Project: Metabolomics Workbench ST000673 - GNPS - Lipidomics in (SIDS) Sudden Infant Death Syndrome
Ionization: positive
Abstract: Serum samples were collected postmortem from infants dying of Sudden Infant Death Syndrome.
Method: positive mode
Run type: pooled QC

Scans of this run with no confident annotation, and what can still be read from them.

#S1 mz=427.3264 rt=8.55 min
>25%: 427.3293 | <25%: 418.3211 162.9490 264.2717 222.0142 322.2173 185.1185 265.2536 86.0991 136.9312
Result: No annotation.

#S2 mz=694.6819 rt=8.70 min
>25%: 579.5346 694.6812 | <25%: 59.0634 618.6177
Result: Likely inorganic or metal-containing ion.

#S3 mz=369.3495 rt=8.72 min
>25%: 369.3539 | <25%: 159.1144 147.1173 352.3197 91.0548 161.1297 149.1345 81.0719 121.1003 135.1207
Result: Ion formula probably C27H45+. This spectrum alone may not be enough to confirm it.

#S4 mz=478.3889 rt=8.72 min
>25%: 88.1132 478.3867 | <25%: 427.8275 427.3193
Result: Ion formula probably C29H52NO4+.
Peak assignments: 88.1132 C5H14N+ | 478.3867 precursor

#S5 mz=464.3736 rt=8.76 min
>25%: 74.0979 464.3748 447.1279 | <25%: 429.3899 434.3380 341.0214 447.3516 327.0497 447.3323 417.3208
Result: Ion formula probably C28H50NO4+. A better scan would help confirm this.

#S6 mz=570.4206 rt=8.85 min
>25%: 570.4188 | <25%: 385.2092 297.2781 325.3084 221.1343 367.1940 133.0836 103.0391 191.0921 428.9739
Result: Ion formula probably C28H60NO10+. This spectrum alone may not be enough to confirm it.
Ranked candidates for C28H56O10 [M+NH4]+: 37% CCCCCCCCCCCC(=O)OCCOCCOCCOCCOCCOCCOCCOCCO | 63% something else
Peak assignments: 103.0391 C4H7O3+ | 191.0921 C8H15O5+ | 297.2781 C19H37O2+ | 385.2092 C16H33O10+ | 570.4188 precursor

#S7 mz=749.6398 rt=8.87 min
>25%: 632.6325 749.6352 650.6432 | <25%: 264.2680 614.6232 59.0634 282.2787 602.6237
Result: Ion formula probably C45H85N2O6+. Another ion of the same compound would help confirm this.
Peak assignments: 264.2680 C18H34N+ | 614.6232 C42H80NO+ | 632.6325 C42H82NO2+ | 650.6432 C42H84NO3+ | 749.6352 precursor

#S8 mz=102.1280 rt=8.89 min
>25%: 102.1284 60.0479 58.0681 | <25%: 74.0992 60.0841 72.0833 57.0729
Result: Ion formula probably C6H16N+. Much of the strong signal is not assigned to this ion.

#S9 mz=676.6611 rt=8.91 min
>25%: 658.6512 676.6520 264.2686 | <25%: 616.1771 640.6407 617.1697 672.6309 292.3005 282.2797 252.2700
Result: Tentatively the lipid Cer 44:2;O2 (C44H85NO3, [M+H]+).
Peak assignments: 264.2686 C18H34N+ | 282.2797 C18H36NO+ | 292.3005 C20H38N+ | 640.6407 C44H82NO+ | 658.6512 C44H84NO2+

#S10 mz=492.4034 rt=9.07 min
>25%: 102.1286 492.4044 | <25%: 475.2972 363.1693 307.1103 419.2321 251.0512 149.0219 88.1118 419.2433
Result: Ion formula probably C30H54NO4+. This spectrum alone may not be enough to confirm it.

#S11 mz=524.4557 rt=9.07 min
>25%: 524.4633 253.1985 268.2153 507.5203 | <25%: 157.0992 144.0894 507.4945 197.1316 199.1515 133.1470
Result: Unassigned.

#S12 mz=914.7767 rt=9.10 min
>25%: 879.7445 914.7740 | <25%: 597.4891 601.5140 599.5034 617.5063 897.7324 616.4983 861.7285 615.4949
Result: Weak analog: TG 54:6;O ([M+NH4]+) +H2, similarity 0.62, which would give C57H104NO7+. Precursor loses H2O + NH3 to 879.7445.

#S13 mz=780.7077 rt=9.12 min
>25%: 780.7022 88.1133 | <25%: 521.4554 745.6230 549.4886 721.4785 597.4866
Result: Ion formula C48H94NO6+; adduct and structure open. A better scan would help confirm this.

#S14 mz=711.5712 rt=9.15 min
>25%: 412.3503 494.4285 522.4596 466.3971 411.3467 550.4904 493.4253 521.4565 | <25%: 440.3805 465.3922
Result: Ion formula probably C47H76NaO3+. Another ion of the same compound would help confirm this. Much of the strong signal is not assigned to this ion.

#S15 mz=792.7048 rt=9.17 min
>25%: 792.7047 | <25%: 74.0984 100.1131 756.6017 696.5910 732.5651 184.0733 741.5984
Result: Ion formula probably C49H94NO6+. A better scan would help confirm this.

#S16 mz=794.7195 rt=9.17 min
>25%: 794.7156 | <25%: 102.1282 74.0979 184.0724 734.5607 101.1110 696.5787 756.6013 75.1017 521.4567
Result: Small ions: 102.1282 C6H16N+.

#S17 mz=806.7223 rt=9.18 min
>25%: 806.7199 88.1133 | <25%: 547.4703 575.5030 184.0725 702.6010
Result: Ion formula probably C50H96NO6+. A better scan would help confirm this.

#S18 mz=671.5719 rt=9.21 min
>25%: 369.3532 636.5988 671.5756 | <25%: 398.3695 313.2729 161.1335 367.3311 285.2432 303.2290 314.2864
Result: Tentatively the lipid CE 20:5 (C47H74O2, [M+H]+). A better scan would help confirm this.
Peak assignments: 161.1335 C12H17+ | 369.3532 C27H45+ | 671.5756 precursor

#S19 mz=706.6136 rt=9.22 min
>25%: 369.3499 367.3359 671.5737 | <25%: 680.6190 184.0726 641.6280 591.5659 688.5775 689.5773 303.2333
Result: Probably CE 20:4;O, C47H76O3, as [M+NH4]+. A better scan would help confirm this.
Peak assignments: 303.2333 C20H31O2+ | 367.3359 C27H43+ | 369.3499 C27H45+ | 671.5737 C47H75O2+

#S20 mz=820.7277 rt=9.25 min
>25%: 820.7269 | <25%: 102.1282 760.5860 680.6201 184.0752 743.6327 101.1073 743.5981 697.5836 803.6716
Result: Small ions: 102.1282 C6H16N+, 101.1073 C5H13N2+.

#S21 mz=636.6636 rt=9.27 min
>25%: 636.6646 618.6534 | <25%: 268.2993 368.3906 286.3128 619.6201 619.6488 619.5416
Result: [M+H]+ of C42H85NO2; a weak lead is N-[(2S,3R)-3-hydroxyoctadecan-2-yl]tetracosanamide, CCCCCCCCCCCCCCCCCCCCCCCC(=O)NC(C)C(O)CCCCCCCCCCCCCCC or something close to it.
Ranked candidates for C42H85NO2 [M+H]+: 53% N-[(2S,3R)-3-hydroxyoctadecan-2-yl]tetracosanamide, CCCCCCCCCCCCCCCCCCCCCCCC(=O)NC(C)C(O)CCCCCCCCCCCCCCC | 5% N-(1-hydroxyoctadecan-2-yl)tetracosanamide, CCCCCCCCCCCCCCCCCCCCCCCC(=O)NC(CO)CCCCCCCCCCCCCCCC | 42% something else
Peak assignments: 268.2993 C18H38N+ | 368.3906 C24H50NO+ | 618.6534 C42H84NO+ | 636.6646 precursor

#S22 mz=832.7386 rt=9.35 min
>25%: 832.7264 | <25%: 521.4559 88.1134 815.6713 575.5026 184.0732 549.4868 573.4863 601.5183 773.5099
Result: Ion formula C52H98NO6+; adduct and structure open.

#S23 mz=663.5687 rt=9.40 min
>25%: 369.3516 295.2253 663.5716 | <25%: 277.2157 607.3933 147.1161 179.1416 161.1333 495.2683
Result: C45H75O3+; most likely C45H74O3 as [M+H]+. No structure assigned.
Ranked candidates for C45H74O3 [M+H]+: 14% CCCCCc1oc(CCCCCCC(=O)OC2CCC3(C)C(=CCC4C3CCC3(C)C(C(C)CCCC(C)C)CCC43)C2)c(C)c1C | 86% something else
Peak assignments: 277.2157 C18H29O2+ | 295.2253 C18H31O3+ | 369.3516 C27H45+ | 663.5716 precursor

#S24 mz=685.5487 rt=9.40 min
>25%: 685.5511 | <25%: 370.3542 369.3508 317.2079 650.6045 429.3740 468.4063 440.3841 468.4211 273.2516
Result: Ion formula probably C45H74NaO3+.

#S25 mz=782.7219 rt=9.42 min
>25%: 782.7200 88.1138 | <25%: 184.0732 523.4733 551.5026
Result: Ion formula C48H96NO6+; adduct and structure open.

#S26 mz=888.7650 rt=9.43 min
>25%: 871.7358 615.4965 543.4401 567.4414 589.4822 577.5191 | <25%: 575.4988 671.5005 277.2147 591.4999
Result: Ion formula probably C55H102NO7+.
Peak assignments: 277.2147 C18H29O2+ | 543.4401 C35H59O4+ | 577.5191 C37H69O4+ | 589.4822 C37H65O5+ | 591.4999 C37H67O5+ | 615.4965 C39H67O5+ | 871.7358 C55H99O7+

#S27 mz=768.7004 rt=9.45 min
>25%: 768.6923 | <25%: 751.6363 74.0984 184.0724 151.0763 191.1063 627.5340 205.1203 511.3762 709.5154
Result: Small ions: 151.0763 C9H11O2+.

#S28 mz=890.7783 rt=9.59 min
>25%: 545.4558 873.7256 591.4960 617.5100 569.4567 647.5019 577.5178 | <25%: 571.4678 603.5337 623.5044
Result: C55H104NO7+; most likely C55H100O7 as [M+NH4]+. No structure assigned.

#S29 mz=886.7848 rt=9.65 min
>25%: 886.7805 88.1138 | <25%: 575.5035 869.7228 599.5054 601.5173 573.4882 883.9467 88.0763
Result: Ion formula C56H104NO6+; adduct and structure open.

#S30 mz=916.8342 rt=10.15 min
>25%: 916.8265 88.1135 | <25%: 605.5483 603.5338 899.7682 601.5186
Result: Ion formula C58H110NO6+; adduct and structure open. A better scan would help confirm this.
